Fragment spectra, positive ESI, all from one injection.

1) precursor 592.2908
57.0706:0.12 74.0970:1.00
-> Small ions: 74.0970 C4H12N+. Formula candidates: C34H42NO8+, score 0.47. Retention 587 s.

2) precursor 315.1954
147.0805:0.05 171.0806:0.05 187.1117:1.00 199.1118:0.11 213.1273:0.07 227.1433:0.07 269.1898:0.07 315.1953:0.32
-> Main product ions: 213.1273 C15H17O+, 199.1118 C14H15O+, 187.1117 C13H15O+. Tentatively CC(C)c1ccc2c(c1)C(=O)CC1C(C)(C(=O)O)CCCC21C (C20H26O3, [M+H]+). Class: Prenol lipids. Retention 588 s.
Possible structures for C20H26O3 [M+H]+ (probability): CC(C)c1ccc2c(c1)C(=O)CC1C(C)(C(=O)O)CCCC21C 0.68 | CC(C)c1ccc2c(c1)C(=O)CC1C(C)(C)CCCC21C(=O)O 0.06 | CC(C)c1ccc2c(c1)C(=O)CC1C(C)(OC=O)CCCC21C 0.05 | CC(C)c1ccc2c(c1)CC(=O)C1C(C)(C(=O)O)CCCC21C 0.04 | CC(C)c1ccc2c(c1)C(=O)CC1(C)C(C(=O)O)CCCC21C 0.04 | not listed 0.13

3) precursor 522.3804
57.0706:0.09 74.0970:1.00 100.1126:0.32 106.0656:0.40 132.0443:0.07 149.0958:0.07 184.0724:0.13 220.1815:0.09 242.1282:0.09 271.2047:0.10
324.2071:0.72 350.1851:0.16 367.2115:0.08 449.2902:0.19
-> Tentative composition C30H52NO6+. A better scan would help confirm this. Retention 588 s.

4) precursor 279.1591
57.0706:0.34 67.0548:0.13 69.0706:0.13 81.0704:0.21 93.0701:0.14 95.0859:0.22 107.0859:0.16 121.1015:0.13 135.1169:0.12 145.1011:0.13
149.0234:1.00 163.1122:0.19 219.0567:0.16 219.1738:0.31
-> Fragments: 163.1122 C11H15O+, 149.0234 C8H5O3+, 107.0859 C8H11+, 95.0859 C7H11+, 81.0704 C6H9+, 57.0706 C4H9+. [M+H]+ of C16H22O4; a weak lead is Dibutyl phthalate, CCCCOC(=O)c1ccccc1C(=O)OCCCC or something close to it. Class: Benzene and substituted derivatives. Retention 589 s.
Possible structures for C16H22O4 [M+H]+ (probability): Dibutyl phthalate, CCCCOC(=O)c1ccccc1C(=O)OCCCC 0.62 | Diisobutyl phthalate, CC(C)COC(=O)c1ccccc1C(=O)OCC(C)C 0.06 | not listed 0.32

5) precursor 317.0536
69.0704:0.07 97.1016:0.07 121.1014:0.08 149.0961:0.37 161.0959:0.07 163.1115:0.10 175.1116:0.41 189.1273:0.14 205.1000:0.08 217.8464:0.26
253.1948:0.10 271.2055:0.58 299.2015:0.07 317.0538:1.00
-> Small ions: 97.1016 C7H13+, 69.0704 C5H9+. Retention 591 s.

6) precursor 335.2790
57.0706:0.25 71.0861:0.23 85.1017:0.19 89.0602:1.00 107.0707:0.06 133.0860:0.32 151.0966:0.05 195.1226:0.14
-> [M+H]+ of C18H38O5; a weak lead is 2-[2-[2-(2-decoxyethoxy)ethoxy]ethoxy]ethanol, CCCCCCCCCCOCCOCCOCCOCCO or something close to it. Class: Organooxygen compounds. Retention 594 s.
Possible structures for C18H38O5 [M+H]+ (probability): 2-[2-[2-(2-decoxyethoxy)ethoxy]ethoxy]ethanol, CCCCCCCCCCOCCOCCOCCOCCO 0.70 | not listed 0.30

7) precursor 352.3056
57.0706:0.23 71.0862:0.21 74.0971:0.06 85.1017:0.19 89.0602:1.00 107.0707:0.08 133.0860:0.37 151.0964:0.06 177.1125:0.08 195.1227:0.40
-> [M+NH4]+ of C18H38O5; a weak lead is 2-[2-[2-(2-decoxyethoxy)ethoxy]ethoxy]ethanol, CCCCCCCCCCOCCOCCOCCOCCO or something close to it. Class: Organooxygen compounds. Retention 594 s.
Possible structures for C18H38O5 [M+NH4]+ (probability): 2-[2-[2-(2-decoxyethoxy)ethoxy]ethoxy]ethanol, CCCCCCCCCCOCCOCCOCCOCCO 0.58 | 2-[2-[2-[2-(8-methylnonoxy)ethoxy]ethoxy]ethoxy]ethanol, CC(C)CCCCCCCOCCOCCOCCOCCO 0.08 | not listed 0.34

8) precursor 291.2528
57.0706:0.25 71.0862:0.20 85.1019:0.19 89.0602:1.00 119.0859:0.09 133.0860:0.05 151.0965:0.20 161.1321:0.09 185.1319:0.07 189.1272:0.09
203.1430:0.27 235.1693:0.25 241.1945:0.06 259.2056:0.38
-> Fragment formulas: 151.0965 C6H15O4+, 85.1019 C6H13+, 71.0862 C5H11+, 57.0706 C4H9+. [M+H]+ of C16H34O4; a weak lead is 2-[2-(2-decoxyethoxy)ethoxy]ethanol, CCCCCCCCCCOCCOCCOCCO or something close to it. Class: Organooxygen compounds. Retention 595 s.
Possible structures for C16H34O4 [M+H]+ (probability): 2-[2-(2-decoxyethoxy)ethoxy]ethanol, CCCCCCCCCCOCCOCCOCCO 0.41 | 2-[2-[2-(8-methylnonoxy)ethoxy]ethoxy]ethanol, CC(C)CCCCCCCOCCOCCOCCO 0.03 | not listed 0.56

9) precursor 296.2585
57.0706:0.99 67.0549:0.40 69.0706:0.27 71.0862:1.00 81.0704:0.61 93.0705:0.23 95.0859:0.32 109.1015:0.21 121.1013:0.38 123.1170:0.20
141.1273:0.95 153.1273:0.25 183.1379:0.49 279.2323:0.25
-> Neutral losses: NH3 to 279.2323. Fragment formulas: 71.0862 C5H11+, 57.0706 C4H9+. Likely formula C18H30O2 ([M+NH4]+, ion C18H34NO2+). Retention 596 s.

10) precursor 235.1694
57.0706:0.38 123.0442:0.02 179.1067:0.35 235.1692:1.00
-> Neutral losses: C4H8 to 179.1067. Likely 3,5-Ditert-butyl-4-hydroxybenzaldehyde, CC(C)(C)c1cc(C=O)cc(C(C)(C)C)c1O (C15H22O2, [M+H]+). Retention 598 s.
Possible structures for C15H22O2 [M+H]+ (probability): 3,5-Ditert-butyl-4-hydroxybenzaldehyde, CC(C)(C)c1cc(C=O)cc(C(C)(C)C)c1O 0.88 | 3,5-Di-tert-butylsalicylaldehyde, CC(C)(C)c1cc(C=O)c(O)c(C(C)(C)C)c1 0.06 | not listed 0.06

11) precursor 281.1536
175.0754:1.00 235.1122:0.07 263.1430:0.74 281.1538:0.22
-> Neutral losses: H2O to 263.1430. Peaks explained: 263.1430 C19H19O+, 235.1122 C17H15O+, 175.0754 C11H11O2+. Likely formula C19H20O2 ([M+H]+, ion C19H21O2+). Retention 598 s.

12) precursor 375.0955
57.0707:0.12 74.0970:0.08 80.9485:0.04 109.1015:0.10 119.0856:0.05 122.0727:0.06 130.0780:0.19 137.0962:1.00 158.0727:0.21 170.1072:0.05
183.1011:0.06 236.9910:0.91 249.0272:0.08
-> Small ions: 137.0962 C9H13O+, 119.0856 C9H11+, 109.1015 C8H13+, 74.0970 C4H12N+. Formula candidates: C19H16N2NaO5+, score 0.24. Retention 599 s.

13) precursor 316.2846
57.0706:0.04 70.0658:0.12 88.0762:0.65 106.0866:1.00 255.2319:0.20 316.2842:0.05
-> Likely formula C18H37NO3 ([M+H]+, ion C18H38NO3+). Class: Fatty Acyls. Retention 599 s.
Possible structures for C18H37NO3 [M+H]+ (probability): N,N-bis(2-hydroxyethyl)tetradecanamide, CCCCCCCCCCCCCC(=O)N(CCO)CCO 0.30 | not listed 0.70

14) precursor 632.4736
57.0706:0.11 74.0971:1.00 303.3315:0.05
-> Small ions: 74.0971 C4H12N+. Formula candidates: C34H66NO9+, score 0.35. Retention 600 s.

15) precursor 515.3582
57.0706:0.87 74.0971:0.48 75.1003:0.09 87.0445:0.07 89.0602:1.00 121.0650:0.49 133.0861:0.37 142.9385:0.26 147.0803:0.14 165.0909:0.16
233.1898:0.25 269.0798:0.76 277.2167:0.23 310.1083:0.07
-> Tentatively CC(C)(C)CC(C)(C)c1ccc(OCCOCCOCCOCCOCCOCCOCCO)cc1 (C28H50O8, [M+H]+). Class: Benzene and substituted derivatives. Retention 601 s.
Possible structures for C28H50O8 [M+H]+ (probability): CC(C)(C)CC(C)(C)c1ccc(OCCOCCOCCOCCOCCOCCOCCO)cc1 0.69 | not listed 0.31

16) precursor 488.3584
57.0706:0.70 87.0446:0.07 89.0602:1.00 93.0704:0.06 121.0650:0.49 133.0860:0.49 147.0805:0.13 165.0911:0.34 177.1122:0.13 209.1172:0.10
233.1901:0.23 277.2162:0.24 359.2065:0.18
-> Peaks explained: 121.0650 C8H9O+, 57.0706 C4H9+. Likely CC(C)(C)CC(C)(C)c1ccc(OCCOCCOCCOCCOCCOCCO)cc1 (C26H46O7, [M+NH4]+). Class: Benzene and substituted derivatives. Retention 601 s.
Possible structures for C26H46O7 [M+NH4]+ (probability): CC(C)(C)CC(C)(C)c1ccc(OCCOCCOCCOCCOCCOCCO)cc1 0.78 | not listed 0.22

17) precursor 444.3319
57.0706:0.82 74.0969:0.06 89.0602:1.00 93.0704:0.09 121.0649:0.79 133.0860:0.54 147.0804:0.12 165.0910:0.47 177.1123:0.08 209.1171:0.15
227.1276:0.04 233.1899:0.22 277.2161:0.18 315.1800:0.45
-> Likely CC(C)(C)CC(C)(C)c1ccc(OCCOCCOCCOCCOCCO)cc1 (C24H42O6, [M+NH4]+). Class: Benzene and substituted derivatives. Retention 602 s.
Possible structures for C24H42O6 [M+NH4]+ (probability): CC(C)(C)CC(C)(C)c1ccc(OCCOCCOCCOCCOCCO)cc1 0.77 | not listed 0.23

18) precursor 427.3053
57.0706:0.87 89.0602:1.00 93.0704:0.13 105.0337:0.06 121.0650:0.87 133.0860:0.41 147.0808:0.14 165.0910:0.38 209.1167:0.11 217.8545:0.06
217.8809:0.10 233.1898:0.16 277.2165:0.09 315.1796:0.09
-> Fragments: 121.0650 C8H9O+, 57.0706 C4H9+. Tentatively CC(C)(C)CC(C)(C)c1ccc(OCCOCCOCCOCCOCCO)cc1 (C24H42O6, [M+H]+). Class: Benzene and substituted derivatives. Retention 603 s.
Possible structures for C24H42O6 [M+H]+ (probability): CC(C)(C)CC(C)(C)c1ccc(OCCOCCOCCOCCOCCO)cc1 0.69 | not listed 0.31

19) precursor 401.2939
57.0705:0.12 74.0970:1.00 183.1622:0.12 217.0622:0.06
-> Small ions: 74.0970 C4H12N+, 57.0705 C4H9+. Retention 603 s.

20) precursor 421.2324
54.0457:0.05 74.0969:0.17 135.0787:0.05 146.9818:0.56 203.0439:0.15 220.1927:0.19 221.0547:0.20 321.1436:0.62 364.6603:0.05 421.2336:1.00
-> Main product ions: 221.0547 C6H15NaO5P+, 146.9818 C2H5NaO4P+. Tentatively Tri(butoxyethyl)phosphate, CCCCOCCOP(=O)(OCCOCCCC)OCCOCCCC (C18H39O7P, [M+Na]+). Retention 604 s.

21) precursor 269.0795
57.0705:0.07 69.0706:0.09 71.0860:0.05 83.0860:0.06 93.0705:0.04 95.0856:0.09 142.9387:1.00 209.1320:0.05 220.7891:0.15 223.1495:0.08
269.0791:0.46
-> Small ions: 95.0856 C7H11+, 83.0860 C6H11+, 57.0705 C4H9+. Retention 605 s.

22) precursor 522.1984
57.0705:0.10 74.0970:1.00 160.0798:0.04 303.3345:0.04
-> Small ions: 74.0970 C4H12N+, 57.0705 C4H9+. Formula candidates: C26H36NO6S2+, score 0.51. The first would be C26H35NO6S2 as [M+H]+. Retention 607 s.

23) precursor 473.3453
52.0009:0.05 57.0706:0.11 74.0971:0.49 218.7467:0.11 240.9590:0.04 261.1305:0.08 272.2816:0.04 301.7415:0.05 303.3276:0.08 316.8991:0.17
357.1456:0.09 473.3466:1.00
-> Tentative composition C24H50NaO7+. Another ion of the same compound would help confirm this. Retention 610 s.

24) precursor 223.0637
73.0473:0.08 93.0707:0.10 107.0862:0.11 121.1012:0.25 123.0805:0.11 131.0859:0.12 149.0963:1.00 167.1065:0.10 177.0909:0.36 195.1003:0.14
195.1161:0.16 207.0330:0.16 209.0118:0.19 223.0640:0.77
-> Small ions: 131.0859 C10H11+, 107.0862 C8H11+, 93.0707 C7H9+. Retention 610 s.

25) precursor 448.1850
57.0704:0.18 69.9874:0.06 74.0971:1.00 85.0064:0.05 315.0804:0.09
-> Small ions: 74.0971 C4H12N+, 57.0704 C4H9+. Formula candidates: C16H34NO11S+, score 0.27. Retention 611 s.

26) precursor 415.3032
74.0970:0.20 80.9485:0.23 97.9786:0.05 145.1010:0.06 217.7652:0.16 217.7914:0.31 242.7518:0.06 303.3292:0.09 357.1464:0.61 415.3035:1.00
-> The ion is C21H44NaO6+. Another ion of the same compound would help confirm this. Much of the strong signal is not assigned to this ion. Retention 612 s.

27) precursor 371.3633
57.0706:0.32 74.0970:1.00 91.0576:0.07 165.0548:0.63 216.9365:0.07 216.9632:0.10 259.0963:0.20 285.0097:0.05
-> Tentative composition C22H47N2O2+. Retention 613 s.

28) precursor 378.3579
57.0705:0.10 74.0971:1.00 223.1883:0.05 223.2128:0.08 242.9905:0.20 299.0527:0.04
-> Small ions: 74.0971 C4H12N+, 57.0705 C4H9+. Retention 614 s.

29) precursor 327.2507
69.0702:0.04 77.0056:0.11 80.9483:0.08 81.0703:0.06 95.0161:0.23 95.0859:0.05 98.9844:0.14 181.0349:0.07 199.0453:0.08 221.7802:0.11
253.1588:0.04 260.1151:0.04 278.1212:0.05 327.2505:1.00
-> The ion is C17H36NaO4+. Another ion of the same compound would help confirm this. Retention 614 s.

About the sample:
Source given for the study: environmental samples
Acquired on: Q Exactive
Study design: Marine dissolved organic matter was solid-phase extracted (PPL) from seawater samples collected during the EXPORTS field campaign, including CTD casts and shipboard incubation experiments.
Setting: CTD cast seawater
Material: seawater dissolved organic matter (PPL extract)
Method: LC-MS/MS positive mode, Q Exactive
Study: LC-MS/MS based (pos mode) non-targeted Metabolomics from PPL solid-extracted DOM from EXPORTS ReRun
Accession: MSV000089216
